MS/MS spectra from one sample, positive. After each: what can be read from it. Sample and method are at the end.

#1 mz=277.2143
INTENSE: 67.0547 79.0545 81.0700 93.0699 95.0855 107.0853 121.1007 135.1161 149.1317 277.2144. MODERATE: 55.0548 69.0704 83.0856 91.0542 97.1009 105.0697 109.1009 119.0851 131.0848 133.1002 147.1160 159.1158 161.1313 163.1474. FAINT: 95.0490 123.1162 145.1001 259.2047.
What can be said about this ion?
Small ions: 121.1007 C9H13+, 119.0851 C9H11+, 109.1009 C8H13+, 107.0853 C8H11+, 105.0697 C8H9+, 97.1009 C7H13+, 95.0855 C7H11+, 93.0699 C7H9+, 91.0542 C7H7+, 83.0856 C6H11+, 81.0700 C6H9+, 69.0704 C5H9+, 67.0547 C5H7+, 55.0548 C4H7+. Tentative formulas, best first: C16H30NaO2+, score 0.09. RT 4.3 min.

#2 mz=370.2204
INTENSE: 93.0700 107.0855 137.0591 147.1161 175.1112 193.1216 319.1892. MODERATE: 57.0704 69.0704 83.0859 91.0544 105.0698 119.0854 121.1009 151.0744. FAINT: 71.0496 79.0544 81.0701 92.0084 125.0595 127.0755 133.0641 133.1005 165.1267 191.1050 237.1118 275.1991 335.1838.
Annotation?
Likely formula C19H28O6 ([M+NH4]+, ion C19H32NO6+). RT 4.3 min.

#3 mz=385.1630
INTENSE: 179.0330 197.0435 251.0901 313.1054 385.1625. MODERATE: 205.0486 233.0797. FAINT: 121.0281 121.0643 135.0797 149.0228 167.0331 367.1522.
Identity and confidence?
Tentative formulas, best first: C20H26NaO6+, score 0.28. RT 4.3 min.

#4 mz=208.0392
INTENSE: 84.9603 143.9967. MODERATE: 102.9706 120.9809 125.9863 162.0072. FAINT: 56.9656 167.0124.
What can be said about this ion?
Likely calcium adduct ion: CaC7H10N3O2+. RT 4.3 min.

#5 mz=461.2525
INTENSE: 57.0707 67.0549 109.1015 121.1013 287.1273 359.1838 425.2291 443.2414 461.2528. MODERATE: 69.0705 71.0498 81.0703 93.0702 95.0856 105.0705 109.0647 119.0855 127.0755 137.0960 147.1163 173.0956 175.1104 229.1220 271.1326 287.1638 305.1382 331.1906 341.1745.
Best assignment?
Composition C26H37O7+; not identified further. A better scan would help confirm this. RT 4.4 min.
Peak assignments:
  57.0707 = C4H9+
  67.0549 = C5H7+
  69.0705 = C5H9+
  71.0498 = C4H7O+
  81.0703 = C6H9+
  93.0702 = C7H9+
  95.0856 = C7H11+
  105.0705 = C8H9+
  109.0647 = C7H9O+
  109.1015 = C8H13+
  119.0855 = C9H11+
  121.1013 = C9H13+
  127.0755 = C7H11O2+
  137.0960 = C9H13O+
  147.1163 = C11H15+
  173.0956 = C12H13O+
  229.1220 = C15H17O2+
  271.1326 = C17H19O3+
  287.1273 = C17H19O4+
  287.1638 = C18H23O3+
  305.1382 = C17H21O5+
  331.1906 = C20H27O4+
  341.1745 = C21H25O4+
  443.2414 = C26H35O6+ loss of H2O
  461.2528 = C26H37O7+ precursor

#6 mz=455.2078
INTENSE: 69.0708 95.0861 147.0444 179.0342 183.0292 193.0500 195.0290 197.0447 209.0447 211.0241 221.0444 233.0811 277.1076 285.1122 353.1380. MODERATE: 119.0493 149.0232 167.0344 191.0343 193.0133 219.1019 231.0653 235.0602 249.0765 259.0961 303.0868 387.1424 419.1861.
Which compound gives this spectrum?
Best ion formula, uncertain: C26H31O7+. A better scan would help confirm this. RT 4.4 min.
Peak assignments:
  69.0708 = C5H9+
  95.0861 = C7H11+
  119.0493 = C8H7O+
  147.0444 = C9H7O2+
  149.0232 = C8H5O3+
  167.0344 = C8H7O4+
  179.0342 = C9H7O4+
  183.0292 = C8H7O5+
  191.0343 = C10H7O4+
  193.0133 = C9H5O5+
  193.0500 = C10H9O4+
  195.0290 = C9H7O5+
  197.0447 = C9H9O5+
  209.0447 = C10H9O5+
  211.0241 = C9H7O6+
  219.1019 = C13H15O3+
  221.0444 = C11H9O5+
  231.0653 = C13H11O4+
  233.0811 = C13H13O4+
  235.0602 = C12H11O5+
  249.0765 = C13H13O5+
  259.0961 = C15H15O4+
  277.1076 = C15H17O5+
  285.1122 = C17H17O4+
  303.0868 = C16H15O6+
  353.1380 = C21H21O5+
  419.1861 = C26H27O5+ loss of 2 H2O

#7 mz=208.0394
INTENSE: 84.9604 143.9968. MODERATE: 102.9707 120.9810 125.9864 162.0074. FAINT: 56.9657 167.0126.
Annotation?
Likely calcium adduct ion: CaC7H10N3O2+. RT 4.4 min.

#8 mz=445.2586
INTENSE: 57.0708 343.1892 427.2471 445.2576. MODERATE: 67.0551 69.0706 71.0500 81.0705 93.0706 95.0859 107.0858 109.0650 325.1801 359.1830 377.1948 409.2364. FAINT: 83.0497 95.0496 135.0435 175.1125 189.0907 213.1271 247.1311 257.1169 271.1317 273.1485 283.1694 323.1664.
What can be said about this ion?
Best ion formula, uncertain: C26H37O6+. RT 4.4 min.
Peak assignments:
  57.0708 = C4H9+
  67.0551 = C5H7+
  69.0706 = C5H9+
  71.0500 = C4H7O+
  81.0705 = C6H9+
  83.0497 = C5H7O+
  93.0706 = C7H9+
  95.0496 = C6H7O+
  95.0859 = C7H11+
  107.0858 = C8H11+
  109.0650 = C7H9O+
  135.0435 = C8H7O2+
  175.1125 = C12H15O+
  189.0907 = C12H13O2+
  213.1271 = C15H17O+
  257.1169 = C16H17O3+
  273.1485 = C17H21O3+
  283.1694 = C19H23O2+
  325.1801 = C21H25O3+
  343.1892 = C21H27O4+
  377.1948 = C21H29O6+ loss of C5H8
  409.2364 = C26H33O4+ loss of 2 H2O
  427.2471 = C26H35O5+ loss of H2O
  445.2576 = C26H37O6+ precursor

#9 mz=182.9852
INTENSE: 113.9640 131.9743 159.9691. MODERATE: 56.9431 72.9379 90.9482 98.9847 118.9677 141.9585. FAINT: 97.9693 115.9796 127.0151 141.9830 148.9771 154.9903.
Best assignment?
Likely inorganic or metal-containing ion. RT 4.4 min.

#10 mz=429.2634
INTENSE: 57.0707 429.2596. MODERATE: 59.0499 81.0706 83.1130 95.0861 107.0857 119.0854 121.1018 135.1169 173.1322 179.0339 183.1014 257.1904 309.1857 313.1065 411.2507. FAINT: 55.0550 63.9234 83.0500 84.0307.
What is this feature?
Small ions: 173.1322 C13H17+, 135.1169 C10H15+, 121.1018 C9H13+, 119.0854 C9H11+, 107.0857 C8H11+, 95.0861 C7H11+, 83.0500 C5H7O+, 81.0706 C6H9+, 59.0499 C3H7O+, 57.0707 C4H9+, 55.0550 C4H7+. RT 4.4 min.

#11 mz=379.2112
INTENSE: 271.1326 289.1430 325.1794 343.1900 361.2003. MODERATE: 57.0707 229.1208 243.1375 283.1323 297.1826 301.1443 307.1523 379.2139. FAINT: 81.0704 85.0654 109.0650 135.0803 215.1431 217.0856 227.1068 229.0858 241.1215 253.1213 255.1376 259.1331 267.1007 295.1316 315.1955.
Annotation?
Likely formula C21H30O6 ([M+H]+, ion C21H31O6+). RT 4.4 min.
Peak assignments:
  57.0707 = C4H9+
  217.0856 = C13H13O3+
  243.1375 = C16H19O2+
  283.1323 = C18H19O3+ loss of C3H12O3
  289.1430 = C17H21O4+ loss of C4H10O2
  301.1443 = C18H21O4+ loss of C3H10O2
  325.1794 = C21H25O3+ loss of 3 H2O
  343.1900 = C21H27O4+ loss of 2 H2O
  361.2003 = C21H29O5+ loss of H2O
  379.2139 = C21H31O6+ precursor

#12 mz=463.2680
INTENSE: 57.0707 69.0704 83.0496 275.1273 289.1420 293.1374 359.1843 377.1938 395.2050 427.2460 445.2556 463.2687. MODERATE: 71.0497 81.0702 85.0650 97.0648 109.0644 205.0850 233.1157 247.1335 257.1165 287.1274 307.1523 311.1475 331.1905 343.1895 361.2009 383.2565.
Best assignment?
Likely formula C26H38O7 ([M+H]+, ion C26H39O7+). RT 4.4 min.
Peak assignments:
  57.0707 = C4H9+
  69.0704 = C5H9+
  71.0497 = C4H7O+
  81.0702 = C6H9+
  83.0496 = C5H7O+
  85.0650 = C5H9O+
  97.0648 = C6H9O+
  109.0644 = C7H9O+
  247.1335 = C15H19O3+
  257.1165 = C16H17O3+
  275.1273 = C16H19O4+
  287.1274 = C17H19O4+
  293.1374 = C16H21O5+
  331.1905 = C20H27O4+
  343.1895 = C21H27O4+
  359.1843 = C21H27O5+
  361.2009 = C21H29O5+
  463.2687 = C26H39O7+ precursor

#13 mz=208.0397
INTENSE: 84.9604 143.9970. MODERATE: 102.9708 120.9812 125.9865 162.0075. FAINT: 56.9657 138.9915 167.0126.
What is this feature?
Likely calcium adduct ion: CaC7H10N3O2+. RT 4.5 min.

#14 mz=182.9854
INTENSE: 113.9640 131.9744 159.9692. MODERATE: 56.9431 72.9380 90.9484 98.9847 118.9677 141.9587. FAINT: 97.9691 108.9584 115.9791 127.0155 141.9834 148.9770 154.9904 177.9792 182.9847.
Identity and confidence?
Likely inorganic or metal-containing ion. RT 4.5 min.

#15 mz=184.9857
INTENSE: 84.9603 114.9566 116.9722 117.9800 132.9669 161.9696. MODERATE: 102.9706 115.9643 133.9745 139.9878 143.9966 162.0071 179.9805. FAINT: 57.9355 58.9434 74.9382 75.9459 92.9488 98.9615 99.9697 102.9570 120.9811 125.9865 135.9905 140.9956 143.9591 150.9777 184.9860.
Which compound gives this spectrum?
Likely inorganic or metal-containing ion. RT 4.5 min.

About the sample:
Species: Mallotus paniculatus
Instrument: Q Exactive
Study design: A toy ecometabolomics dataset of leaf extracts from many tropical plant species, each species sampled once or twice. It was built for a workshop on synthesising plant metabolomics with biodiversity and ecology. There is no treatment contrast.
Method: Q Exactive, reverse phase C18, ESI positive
Extract: ethyl acetate (100%)
Material: leaves
Data set: sdiv ecometabolomics toydataset
Keywords: ecometabolomics
